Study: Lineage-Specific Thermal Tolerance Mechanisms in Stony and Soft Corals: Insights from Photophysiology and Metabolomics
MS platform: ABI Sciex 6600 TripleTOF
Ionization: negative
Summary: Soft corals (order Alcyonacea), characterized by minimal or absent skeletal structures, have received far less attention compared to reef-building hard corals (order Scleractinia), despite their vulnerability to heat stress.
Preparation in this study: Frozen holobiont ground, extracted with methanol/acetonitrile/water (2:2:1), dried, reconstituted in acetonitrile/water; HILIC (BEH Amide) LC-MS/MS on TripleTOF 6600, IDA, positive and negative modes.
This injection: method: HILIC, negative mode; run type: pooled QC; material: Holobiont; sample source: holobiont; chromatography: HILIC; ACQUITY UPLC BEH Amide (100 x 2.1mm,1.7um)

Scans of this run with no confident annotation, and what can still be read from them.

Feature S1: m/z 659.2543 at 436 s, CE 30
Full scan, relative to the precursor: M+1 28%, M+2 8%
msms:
  338.135: 6
  356.143: 3
  373.174: 1
  484.196: 4
  484.222: 1
  502.207: 1
  564.188: 2
  564.210: 1
  582.208: 2
  623.198: 1
  623.231: 10  # C26H35N6O12- (2 H2O lost)
  641.242: 100  # C26H37N6O13- (H2O lost)
  659.250: 85  # C26H39N6O14- (precursor)
Interpretation: Ion C26H39N6O14-, likely [M-H]- of C26H40N6O14; structure open.

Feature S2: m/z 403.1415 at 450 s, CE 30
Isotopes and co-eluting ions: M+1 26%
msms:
  43.002: 4
  59.015: 10  # C2H3O2-
  61.987: 8
  127.055: 9  # C10H7-
  128.036: 100  # C5H6NO3-
  145.061: 34  # C5H9N2O3-
  212.092: 11  # C10H14NO4-
  238.070: 6
  253.088: 20
  256.097: 41
  265.148: 9
  274.097: 21
  323.142: 3
  340.895: 13
Interpretation: Ion C15H23N4O9-, likely [M-H]- of C15H24N4O9; structure open. A better scan would help confirm this.

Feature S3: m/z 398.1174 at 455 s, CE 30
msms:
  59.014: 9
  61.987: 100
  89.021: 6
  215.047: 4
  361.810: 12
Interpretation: Formula candidates: C20H20N3O4S- 0.32. Low-mass fragments fit 59.014 C2H3O2-.
